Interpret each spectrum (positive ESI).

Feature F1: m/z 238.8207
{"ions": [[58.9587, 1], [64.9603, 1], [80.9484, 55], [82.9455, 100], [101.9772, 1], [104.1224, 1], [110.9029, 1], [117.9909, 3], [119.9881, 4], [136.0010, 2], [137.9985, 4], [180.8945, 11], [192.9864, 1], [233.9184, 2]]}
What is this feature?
Reads as inorganic or metal-containing ion. Estimated probability 0.80. Retention 0.6 min.

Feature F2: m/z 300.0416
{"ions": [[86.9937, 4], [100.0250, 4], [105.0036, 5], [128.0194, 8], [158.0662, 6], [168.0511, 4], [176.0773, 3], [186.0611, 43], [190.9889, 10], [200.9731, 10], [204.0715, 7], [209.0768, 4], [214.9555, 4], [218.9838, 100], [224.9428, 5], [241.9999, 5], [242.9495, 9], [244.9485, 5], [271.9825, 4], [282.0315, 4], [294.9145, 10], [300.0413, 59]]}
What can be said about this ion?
Reads as inorganic or metal-containing ion. A better scan would help confirm this. Estimated probability 0.78. Retention 0.6 min.

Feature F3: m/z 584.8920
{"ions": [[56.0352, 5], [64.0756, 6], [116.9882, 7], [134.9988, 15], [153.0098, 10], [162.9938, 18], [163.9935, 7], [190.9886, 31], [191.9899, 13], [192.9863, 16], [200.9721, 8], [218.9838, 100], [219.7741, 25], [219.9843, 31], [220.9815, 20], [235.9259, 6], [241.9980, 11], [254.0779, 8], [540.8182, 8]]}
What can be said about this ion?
Reads as inorganic or metal-containing ion. Estimated probability 0.80. Retention 0.6 min.

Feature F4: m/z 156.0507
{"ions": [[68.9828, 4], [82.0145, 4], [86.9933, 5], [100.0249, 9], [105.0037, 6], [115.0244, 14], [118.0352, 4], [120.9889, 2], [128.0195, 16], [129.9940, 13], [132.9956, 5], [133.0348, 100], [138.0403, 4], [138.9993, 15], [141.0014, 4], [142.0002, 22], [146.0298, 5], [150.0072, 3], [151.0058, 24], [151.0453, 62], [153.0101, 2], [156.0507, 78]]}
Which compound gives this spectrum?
Likely magnesium adduct ion: MgC5H10NO3+. A better scan would help confirm this. Estimated probability 0.71. Retention 0.6 min.

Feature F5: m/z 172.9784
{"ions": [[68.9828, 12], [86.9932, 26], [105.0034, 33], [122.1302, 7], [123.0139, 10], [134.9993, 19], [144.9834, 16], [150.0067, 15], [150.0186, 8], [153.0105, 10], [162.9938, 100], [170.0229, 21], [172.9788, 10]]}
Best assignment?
Mass differences fit CO to 144.9834. Retention 0.6 min.

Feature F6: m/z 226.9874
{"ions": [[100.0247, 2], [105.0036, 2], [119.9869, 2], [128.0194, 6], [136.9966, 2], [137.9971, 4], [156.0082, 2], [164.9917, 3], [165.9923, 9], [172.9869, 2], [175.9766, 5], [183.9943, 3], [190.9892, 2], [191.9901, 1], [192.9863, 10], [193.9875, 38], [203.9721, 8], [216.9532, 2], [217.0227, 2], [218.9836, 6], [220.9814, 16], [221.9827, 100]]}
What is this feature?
Reads as inorganic or metal-containing ion. Estimated probability 0.80. Retention 0.6 min.

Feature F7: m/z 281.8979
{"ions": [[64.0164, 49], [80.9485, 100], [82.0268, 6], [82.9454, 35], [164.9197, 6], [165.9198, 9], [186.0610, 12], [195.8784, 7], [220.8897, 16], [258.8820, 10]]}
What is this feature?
Reads as inorganic or metal-containing ion. Estimated probability 0.80. Retention 0.6 min.

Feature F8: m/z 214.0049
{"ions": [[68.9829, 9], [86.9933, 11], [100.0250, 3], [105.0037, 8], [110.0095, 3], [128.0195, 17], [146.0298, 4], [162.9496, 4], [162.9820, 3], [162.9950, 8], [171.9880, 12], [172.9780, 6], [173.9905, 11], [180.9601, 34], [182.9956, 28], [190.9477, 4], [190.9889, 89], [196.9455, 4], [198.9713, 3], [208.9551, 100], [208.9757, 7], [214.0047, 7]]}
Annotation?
Reads as inorganic or metal-containing ion. A better scan would help confirm this. Estimated probability 0.78. Retention 0.6 min.

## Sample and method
Source given for the study: environmental samples
Mass spectrometer: Q Exactive HF
Preparation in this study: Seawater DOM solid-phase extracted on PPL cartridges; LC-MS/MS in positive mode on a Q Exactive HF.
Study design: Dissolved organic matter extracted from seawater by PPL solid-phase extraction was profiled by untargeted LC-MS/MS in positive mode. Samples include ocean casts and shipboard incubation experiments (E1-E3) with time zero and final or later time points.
Extract: PPL solid-phase extraction
Material: seawater dissolved organic matter
Method: LC-MS/MS positive mode, Q Exactive HF
Setting: incubation experiment E1
Project: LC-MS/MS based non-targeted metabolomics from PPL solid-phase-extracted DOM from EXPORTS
Keywords: DOM, LC-MS/MS
